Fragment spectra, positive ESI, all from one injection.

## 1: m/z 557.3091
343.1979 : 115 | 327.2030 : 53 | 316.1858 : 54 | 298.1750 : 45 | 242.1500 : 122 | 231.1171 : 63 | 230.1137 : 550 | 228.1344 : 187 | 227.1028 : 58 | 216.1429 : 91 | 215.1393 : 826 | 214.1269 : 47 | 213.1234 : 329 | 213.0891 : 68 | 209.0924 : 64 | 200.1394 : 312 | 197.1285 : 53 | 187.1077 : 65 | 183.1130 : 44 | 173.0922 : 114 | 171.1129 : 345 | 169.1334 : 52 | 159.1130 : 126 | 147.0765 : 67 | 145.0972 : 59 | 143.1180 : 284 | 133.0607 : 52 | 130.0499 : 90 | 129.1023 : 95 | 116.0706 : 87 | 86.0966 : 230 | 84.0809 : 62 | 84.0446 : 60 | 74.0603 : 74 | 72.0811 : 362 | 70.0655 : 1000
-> Best ion formula, uncertain: C24H42N7O8+. What was isolated is the M+1 isotope of that ion. Confidence 0.61. RT 1.8 min.

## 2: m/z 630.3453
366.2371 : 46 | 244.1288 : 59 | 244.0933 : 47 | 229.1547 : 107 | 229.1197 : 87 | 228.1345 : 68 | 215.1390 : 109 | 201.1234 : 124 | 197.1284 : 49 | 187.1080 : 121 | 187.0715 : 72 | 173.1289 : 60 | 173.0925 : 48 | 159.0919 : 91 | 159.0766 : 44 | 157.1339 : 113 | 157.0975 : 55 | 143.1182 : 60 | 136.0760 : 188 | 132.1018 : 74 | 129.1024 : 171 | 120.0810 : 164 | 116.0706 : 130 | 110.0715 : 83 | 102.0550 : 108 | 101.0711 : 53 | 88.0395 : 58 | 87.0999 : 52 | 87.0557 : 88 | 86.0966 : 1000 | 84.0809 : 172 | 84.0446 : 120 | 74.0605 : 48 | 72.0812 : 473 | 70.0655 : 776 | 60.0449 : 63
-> By mass alone: 159.0919 C10H11N2+, 116.0706 C5H10NO2+, 102.0550 C4H8NO2+, 101.0711 C4H9N2O+, 88.0395 C3H6NO2+, 87.0557 C3H7N2O+, 86.0966 C5H12N+, 84.0809 C5H10N+, 84.0446 C4H6NO+, 72.0812 C4H10N+, 70.0655 C4H8N+, 60.0449 C2H6NO+. No formula scored well. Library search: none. RT 2.4 min.

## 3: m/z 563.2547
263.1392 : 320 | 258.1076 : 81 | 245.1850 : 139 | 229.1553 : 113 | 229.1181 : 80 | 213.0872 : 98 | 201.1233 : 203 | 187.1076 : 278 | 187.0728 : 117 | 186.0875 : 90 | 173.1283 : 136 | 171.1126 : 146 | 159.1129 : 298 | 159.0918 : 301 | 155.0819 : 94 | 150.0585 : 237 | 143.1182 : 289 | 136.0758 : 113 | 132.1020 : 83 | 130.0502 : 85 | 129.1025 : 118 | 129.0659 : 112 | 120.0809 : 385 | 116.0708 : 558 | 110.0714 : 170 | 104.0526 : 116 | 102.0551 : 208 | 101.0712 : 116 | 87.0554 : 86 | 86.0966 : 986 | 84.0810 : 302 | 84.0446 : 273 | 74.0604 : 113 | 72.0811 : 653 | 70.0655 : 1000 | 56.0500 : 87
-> By mass alone: 159.0918 C10H11N2+, 130.0502 C5H8NO3+, 129.0659 C5H9N2O2+, 116.0708 C5H10NO2+, 102.0551 C4H8NO2+, 101.0712 C4H9N2O+, 87.0554 C3H7N2O+, 86.0966 C5H12N+, 84.0810 C5H10N+, 84.0446 C4H6NO+, 74.0604 C3H8NO+, 72.0811 C4H10N+, 70.0655 C4H8N+, 56.0500 C3H6N+. No formula scored well. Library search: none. RT 1.8 min.

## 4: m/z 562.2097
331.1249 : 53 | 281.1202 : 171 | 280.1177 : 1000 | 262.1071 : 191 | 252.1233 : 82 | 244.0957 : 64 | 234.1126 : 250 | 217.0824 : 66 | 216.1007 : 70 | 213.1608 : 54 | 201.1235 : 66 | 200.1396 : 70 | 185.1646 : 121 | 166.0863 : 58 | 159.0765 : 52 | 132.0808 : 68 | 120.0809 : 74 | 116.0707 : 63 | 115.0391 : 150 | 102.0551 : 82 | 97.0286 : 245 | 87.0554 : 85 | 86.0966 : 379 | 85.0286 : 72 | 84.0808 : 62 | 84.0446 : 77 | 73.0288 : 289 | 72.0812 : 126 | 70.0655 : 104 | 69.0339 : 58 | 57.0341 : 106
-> Best ion formula, uncertain: C24H36NO14+. Confidence 0.74. RT 0.8 min.
Peak assignments: m/z 331.1249 C11H23O11+; m/z 280.1177 C14H18NO5+; m/z 262.1071 C14H16NO4+; m/z 252.1233 C13H18NO4+; m/z 244.0957 C14H14NO3+; m/z 234.1126 C13H16NO3+; m/z 216.1007 C13H14NO2+; m/z 166.0863 C9H12NO2+; m/z 132.0808 C9H10N+; m/z 116.0707 C5H10NO2+; m/z 115.0391 C5H7O3+; m/z 102.0551 C4H8NO2+; m/z 97.0286 C5H5O2+; m/z 86.0966 C5H12N+; m/z 85.0286 C4H5O2+; m/z 84.0808 C5H10N+; m/z 84.0446 C4H6NO+; m/z 73.0288 C3H5O2+; m/z 72.0812 C4H10N+; m/z 70.0655 C4H8N+; m/z 69.0339 C4H5O+; m/z 57.0341 C3H5O+

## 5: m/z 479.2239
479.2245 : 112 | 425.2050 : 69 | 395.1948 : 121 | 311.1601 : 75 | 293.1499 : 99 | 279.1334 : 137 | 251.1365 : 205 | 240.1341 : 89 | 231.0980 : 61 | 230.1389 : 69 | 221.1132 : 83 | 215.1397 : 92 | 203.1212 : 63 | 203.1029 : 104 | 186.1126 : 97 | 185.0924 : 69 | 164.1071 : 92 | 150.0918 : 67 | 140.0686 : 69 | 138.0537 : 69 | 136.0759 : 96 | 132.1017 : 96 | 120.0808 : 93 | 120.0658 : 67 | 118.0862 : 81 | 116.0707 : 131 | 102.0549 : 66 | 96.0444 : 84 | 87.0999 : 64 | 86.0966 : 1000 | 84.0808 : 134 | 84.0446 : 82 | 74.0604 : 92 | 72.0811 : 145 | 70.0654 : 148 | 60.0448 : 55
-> By mass alone: 118.0862 C5H12NO2+, 116.0707 C5H10NO2+, 102.0549 C4H8NO2+, 86.0966 C5H12N+, 84.0808 C5H10N+, 84.0446 C4H6NO+, 74.0604 C3H8NO+, 72.0811 C4H10N+, 70.0654 C4H8N+, 60.0448 C2H6NO+. Formula candidates: C20H35N2O11+ (92% of fragment height). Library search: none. RT 0.8 min.

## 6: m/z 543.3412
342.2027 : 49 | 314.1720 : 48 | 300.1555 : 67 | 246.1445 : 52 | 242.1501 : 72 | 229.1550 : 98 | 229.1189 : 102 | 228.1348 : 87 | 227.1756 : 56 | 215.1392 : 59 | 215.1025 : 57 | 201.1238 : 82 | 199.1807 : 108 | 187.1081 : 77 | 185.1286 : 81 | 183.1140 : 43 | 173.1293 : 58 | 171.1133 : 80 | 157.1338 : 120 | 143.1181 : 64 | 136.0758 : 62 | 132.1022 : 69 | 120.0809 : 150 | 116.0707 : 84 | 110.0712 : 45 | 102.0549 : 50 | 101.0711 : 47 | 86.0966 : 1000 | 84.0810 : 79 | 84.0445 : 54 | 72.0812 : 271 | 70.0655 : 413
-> By mass alone: 116.0707 C5H10NO2+, 102.0549 C4H8NO2+, 86.0966 C5H12N+, 84.0810 C5H10N+, 84.0445 C4H6NO+, 72.0812 C4H10N+, 70.0655 C4H8N+. Formula candidates: C31H47N2O6+ (100% of fragment height). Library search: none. RT 2.6 min.

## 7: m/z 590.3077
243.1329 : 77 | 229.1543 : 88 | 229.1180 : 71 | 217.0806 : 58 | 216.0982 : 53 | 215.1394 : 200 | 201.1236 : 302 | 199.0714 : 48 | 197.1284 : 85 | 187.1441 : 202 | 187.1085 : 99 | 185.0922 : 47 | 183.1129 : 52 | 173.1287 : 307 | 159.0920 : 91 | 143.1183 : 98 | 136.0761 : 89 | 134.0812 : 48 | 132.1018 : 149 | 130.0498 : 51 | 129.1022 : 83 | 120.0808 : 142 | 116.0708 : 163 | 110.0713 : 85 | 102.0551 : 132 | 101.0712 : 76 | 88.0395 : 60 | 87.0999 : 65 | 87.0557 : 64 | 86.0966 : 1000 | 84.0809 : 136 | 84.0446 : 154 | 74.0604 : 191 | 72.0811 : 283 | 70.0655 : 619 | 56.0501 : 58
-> By mass alone: 159.0920 C10H11N2+, 130.0498 C5H8NO3+, 116.0708 C5H10NO2+, 102.0551 C4H8NO2+, 101.0712 C4H9N2O+, 88.0395 C3H6NO2+, 87.0557 C3H7N2O+, 86.0966 C5H12N+, 84.0809 C5H10N+, 84.0446 C4H6NO+, 74.0604 C3H8NO+, 72.0811 C4H10N+, 70.0655 C4H8N+, 56.0501 C3H6N+. No formula scored well. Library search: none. RT 2.3 min.

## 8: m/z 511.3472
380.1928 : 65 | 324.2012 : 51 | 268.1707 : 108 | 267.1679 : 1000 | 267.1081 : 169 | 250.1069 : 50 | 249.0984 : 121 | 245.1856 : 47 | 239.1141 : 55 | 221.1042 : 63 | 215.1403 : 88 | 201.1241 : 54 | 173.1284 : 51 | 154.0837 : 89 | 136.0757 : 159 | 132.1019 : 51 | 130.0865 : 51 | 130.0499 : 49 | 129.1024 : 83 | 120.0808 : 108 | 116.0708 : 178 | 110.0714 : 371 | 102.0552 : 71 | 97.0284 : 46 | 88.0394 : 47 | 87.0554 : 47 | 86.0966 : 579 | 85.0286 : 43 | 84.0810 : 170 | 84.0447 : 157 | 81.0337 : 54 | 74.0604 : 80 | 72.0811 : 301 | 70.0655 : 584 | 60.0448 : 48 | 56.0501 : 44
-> [2M+Na]+ of C12H24N2O3; a weak lead is Leucylleucine, CC(C)CC(N)C(=O)NC(CC(C)C)C(=O)O or something close to it. Another ion of the same compound would help confirm this. Confidence 0.55. RT 1.8 min.
Peak assignments: m/z 245.1856 C12H25N2O3+; m/z 173.1284 C8H17N2O2+; m/z 154.0837 C6H13NNaO2+; m/z 136.0757 C8H10NO+; m/z 132.1019 C6H14NO2+; m/z 130.0865 C6H12NO2+; m/z 130.0499 C5H8NO3+; m/z 129.1024 C6H13N2O+; m/z 116.0708 C5H10NO2+; m/z 110.0714 C5H8N3+; m/z 102.0552 C4H8NO2+; m/z 97.0284 C5H5O2+; m/z 88.0394 C3H6NO2+; m/z 87.0554 C3H7N2O+; m/z 86.0966 C5H12N+; m/z 85.0286 C4H5O2+; m/z 84.0810 C5H10N+; m/z 84.0447 C4H6NO+; m/z 81.0337 C5H5O+; m/z 74.0604 C3H8NO+; m/z 72.0811 C4H10N+; m/z 70.0655 C4H8N+; m/z 60.0448 C2H6NO+; m/z 56.0501 C3H6N+

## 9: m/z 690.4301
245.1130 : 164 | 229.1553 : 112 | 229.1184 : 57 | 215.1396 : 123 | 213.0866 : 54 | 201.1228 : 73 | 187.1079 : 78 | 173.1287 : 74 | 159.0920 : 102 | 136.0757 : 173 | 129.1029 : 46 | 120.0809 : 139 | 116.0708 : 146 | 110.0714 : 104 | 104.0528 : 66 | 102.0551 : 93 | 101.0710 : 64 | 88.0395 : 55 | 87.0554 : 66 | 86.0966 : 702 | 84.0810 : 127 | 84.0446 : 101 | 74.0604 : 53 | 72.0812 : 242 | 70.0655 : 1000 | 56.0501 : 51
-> By mass alone: 159.0920 C10H11N2+, 116.0708 C5H10NO2+, 102.0551 C4H8NO2+, 101.0710 C4H9N2O+, 88.0395 C3H6NO2+, 87.0554 C3H7N2O+, 86.0966 C5H12N+, 84.0810 C5H10N+, 84.0446 C4H6NO+, 74.0604 C3H8NO+, 72.0812 C4H10N+, 70.0655 C4H8N+, 56.0501 C3H6N+. No formula scored well. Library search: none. RT 2.5 min.

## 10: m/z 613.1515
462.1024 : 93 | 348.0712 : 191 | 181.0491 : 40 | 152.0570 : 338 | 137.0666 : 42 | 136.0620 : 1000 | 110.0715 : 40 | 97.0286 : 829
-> Likely formula C20H25N10O11P ([M+H]+, ion C20H26N10O11P+). Confidence 0.96. RT 0.5 min.
Ranked candidates for C20H25N10O11P [M+H]+: Nc1nc2c(ncn2C2OC(CO)C(OP(=O)(O)OCC3OC(n4cnc5c(N)ncnc54)C(O)C3O)C2O)c(=O)[nH]1 (0.14); Nc1nc2c(ncn2C2OC(CO)C(O)C2OP(=O)(O)OCC2OC(n3cnc4c(N)ncnc43)C(O)C2O)c(=O)[nH]1 (0.10); Nc1nc2c(ncn2C2OC(COP(=O)(O)OC3C(CO)OC(n4cnc5c(N)ncnc54)C3O)C(O)C2O)c(=O)[nH]1 (0.08); none of these (0.68)
Peak assignments: m/z 152.0570 C5H6N5O+; m/z 136.0620 C5H6N5+; m/z 110.0715 C5H8N3+; m/z 97.0286 C5H5O2+

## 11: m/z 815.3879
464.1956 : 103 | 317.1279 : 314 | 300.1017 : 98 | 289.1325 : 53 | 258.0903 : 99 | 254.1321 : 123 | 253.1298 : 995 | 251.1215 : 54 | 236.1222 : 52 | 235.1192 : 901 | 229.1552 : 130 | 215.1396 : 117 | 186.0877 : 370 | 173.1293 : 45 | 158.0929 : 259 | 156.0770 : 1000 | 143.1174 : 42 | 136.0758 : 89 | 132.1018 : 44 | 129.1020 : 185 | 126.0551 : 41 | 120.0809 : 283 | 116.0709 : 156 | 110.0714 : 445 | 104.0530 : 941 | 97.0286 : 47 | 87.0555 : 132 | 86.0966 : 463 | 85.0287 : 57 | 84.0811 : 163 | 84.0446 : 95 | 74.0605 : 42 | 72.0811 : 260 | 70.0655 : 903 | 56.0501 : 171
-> By mass alone: 116.0709 C5H10NO2+, 87.0555 C3H7N2O+, 86.0966 C5H12N+, 85.0287 C4H5O2+, 84.0811 C5H10N+, 84.0446 C4H6NO+, 72.0811 C4H10N+, 70.0655 C4H8N+, 56.0501 C3H6N+. No formula scored well. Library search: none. RT 2.2 min.

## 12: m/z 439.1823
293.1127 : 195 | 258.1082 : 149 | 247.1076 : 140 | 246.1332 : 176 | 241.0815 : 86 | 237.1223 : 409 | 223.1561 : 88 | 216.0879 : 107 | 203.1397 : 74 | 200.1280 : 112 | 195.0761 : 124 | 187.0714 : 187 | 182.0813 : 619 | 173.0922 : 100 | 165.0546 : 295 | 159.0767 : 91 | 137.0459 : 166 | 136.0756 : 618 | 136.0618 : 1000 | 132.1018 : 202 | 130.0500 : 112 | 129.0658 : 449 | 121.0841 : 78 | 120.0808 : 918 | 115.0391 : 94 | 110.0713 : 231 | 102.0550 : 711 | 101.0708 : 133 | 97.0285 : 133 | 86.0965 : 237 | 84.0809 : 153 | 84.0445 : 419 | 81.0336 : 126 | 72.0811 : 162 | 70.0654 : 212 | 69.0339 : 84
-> Likely formula C19H26N4O8 ([M+H]+, ion C19H27N4O8+). Confidence 0.97. RT 0.7 min.
Peak assignments: m/z 293.1127 C14H17N2O5+; m/z 258.1082 C10H16N3O5+; m/z 247.1076 C13H15N2O3+; m/z 246.1332 C11H20NO5+; m/z 241.0815 C10H13N2O5+; m/z 237.1223 C12H17N2O3+; m/z 223.1561 C11H19N4O+; m/z 216.0879 C9H14NO5+; m/z 203.1397 C9H19N2O3+; m/z 200.1280 C10H18NO3+; m/z 195.0761 C9H11N2O3+; m/z 187.0714 C7H11N2O4+; m/z 182.0813 C9H12NO3+; m/z 173.0922 C7H13N2O3+; m/z 165.0546 C9H9O3+; m/z 159.0767 C6H11N2O3+; m/z 137.0459 C5H5N4O+; m/z 136.0756 C8H10NO+; m/z 132.1018 C6H14NO2+; m/z 130.0500 C5H8NO3+; m/z 129.0658 C5H9N2O2+; m/z 115.0391 C5H7O3+; m/z 110.0713 C5H8N3+; m/z 102.0550 C4H8NO2+; m/z 101.0708 C4H9N2O+; m/z 97.0285 C5H5O2+; m/z 86.0965 C5H12N+; m/z 84.0809 C5H10N+; m/z 84.0445 C4H6NO+; m/z 81.0336 C5H5O+; m/z 72.0811 C4H10N+; m/z 70.0654 C4H8N+; m/z 69.0339 C4H5O+

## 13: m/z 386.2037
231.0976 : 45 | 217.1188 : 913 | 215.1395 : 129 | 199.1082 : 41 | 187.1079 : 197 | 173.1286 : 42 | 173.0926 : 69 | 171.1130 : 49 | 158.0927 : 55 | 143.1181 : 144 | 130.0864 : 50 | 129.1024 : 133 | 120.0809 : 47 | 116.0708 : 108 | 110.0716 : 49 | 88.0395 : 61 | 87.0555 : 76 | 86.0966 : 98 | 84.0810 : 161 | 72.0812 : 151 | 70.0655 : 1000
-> By mass alone: 116.0708 C5H10NO2+, 88.0395 C3H6NO2+, 87.0555 C3H7N2O+, 86.0966 C5H12N+, 84.0810 C5H10N+, 72.0812 C4H10N+, 70.0655 C4H8N+. No formula scored well. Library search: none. RT 0.6 min.

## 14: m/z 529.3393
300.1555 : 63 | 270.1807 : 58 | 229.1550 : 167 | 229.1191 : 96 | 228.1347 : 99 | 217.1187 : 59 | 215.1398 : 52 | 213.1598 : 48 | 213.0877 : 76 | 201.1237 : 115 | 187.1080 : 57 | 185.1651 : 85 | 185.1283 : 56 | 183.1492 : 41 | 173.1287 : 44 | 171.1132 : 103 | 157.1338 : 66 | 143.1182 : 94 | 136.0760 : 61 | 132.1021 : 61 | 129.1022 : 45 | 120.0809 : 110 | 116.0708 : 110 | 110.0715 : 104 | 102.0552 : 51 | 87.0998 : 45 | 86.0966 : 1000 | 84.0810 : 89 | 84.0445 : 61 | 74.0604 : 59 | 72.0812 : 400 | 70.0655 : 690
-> By mass alone: 116.0708 C5H10NO2+, 102.0552 C4H8NO2+, 86.0966 C5H12N+, 84.0810 C5H10N+, 84.0445 C4H6NO+, 74.0604 C3H8NO+, 72.0812 C4H10N+, 70.0655 C4H8N+. No formula scored well. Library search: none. RT 2.4 min.

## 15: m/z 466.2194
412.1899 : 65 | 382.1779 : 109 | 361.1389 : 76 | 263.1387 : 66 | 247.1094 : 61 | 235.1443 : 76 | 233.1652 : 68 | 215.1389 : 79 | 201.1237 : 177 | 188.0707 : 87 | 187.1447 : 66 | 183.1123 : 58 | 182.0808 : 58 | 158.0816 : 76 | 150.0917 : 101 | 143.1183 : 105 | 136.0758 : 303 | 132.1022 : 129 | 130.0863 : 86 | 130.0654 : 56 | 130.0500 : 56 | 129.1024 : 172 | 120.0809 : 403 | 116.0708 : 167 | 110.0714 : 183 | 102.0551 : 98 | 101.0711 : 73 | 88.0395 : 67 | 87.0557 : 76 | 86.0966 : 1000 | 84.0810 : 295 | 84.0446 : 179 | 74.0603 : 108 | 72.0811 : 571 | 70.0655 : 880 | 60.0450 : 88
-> Best ion formula, uncertain: C20H33N3NaO8+. Another ion of the same compound would help confirm this. Confidence 0.89. RT 2.0 min.
Peak assignments: m/z 263.1387 C14H19N2O3+; m/z 235.1443 C13H19N2O2+; m/z 233.1652 C14H21N2O+; m/z 215.1389 C10H19N2O3+; m/z 201.1237 C9H17N2O3+; m/z 188.0707 C11H10NO2+; m/z 183.1123 C9H15N2O2+; m/z 182.0808 C9H12NO3+; m/z 158.0816 C7H12NO3+; m/z 150.0917 C9H12NO+; m/z 143.1183 C7H15N2O+; m/z 136.0758 C8H10NO+; m/z 132.1022 C6H14NO2+; m/z 130.0863 C6H12NO2+; m/z 130.0654 C9H8N+; m/z 130.0500 C5H8NO3+; m/z 129.1024 C6H13N2O+; m/z 116.0708 C5H10NO2+; m/z 110.0714 C5H8N3+; m/z 102.0551 C4H8NO2+; m/z 101.0711 C4H9N2O+; m/z 88.0395 C3H6NO2+; m/z 87.0557 C3H7N2O+; m/z 86.0966 C5H12N+; m/z 84.0810 C5H10N+; m/z 84.0446 C4H6NO+; m/z 74.0603 C3H8NO+; m/z 72.0811 C4H10N+; m/z 70.0655 C4H8N+; m/z 60.0450 C2H6NO+

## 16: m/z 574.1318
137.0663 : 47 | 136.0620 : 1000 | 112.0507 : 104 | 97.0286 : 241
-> Likely formula C19H24N7O12P ([M+H]+, ion C19H25N7O12P+). Confidence 0.98. RT 0.5 min.
Ranked candidates for C19H24N7O12P [M+H]+: Nc1ncnc2c1ncn2C1OC(CO)C(OP(=O)(O)OCC2OC(n3ccc(=O)[nH]c3=O)C(O)C2O)C1O (0.25); Uridylyladenosine, Nc1ncnc2c1ncn2C1OC(COP(=O)(O)OC2C(CO)OC(n3ccc(=O)[nH]c3=O)C2O)C(O)C1O (0.17); none of these (0.58)
Peak assignments: m/z 136.0620 C5H6N5+; m/z 112.0507 C4H6N3O+; m/z 97.0286 C5H5O2+

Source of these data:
Sample origin: Mus musculus
Acquired on: Q Exactive
Sample: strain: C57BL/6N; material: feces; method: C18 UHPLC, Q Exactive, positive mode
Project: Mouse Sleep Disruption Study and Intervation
Tags: Sleep Disruption
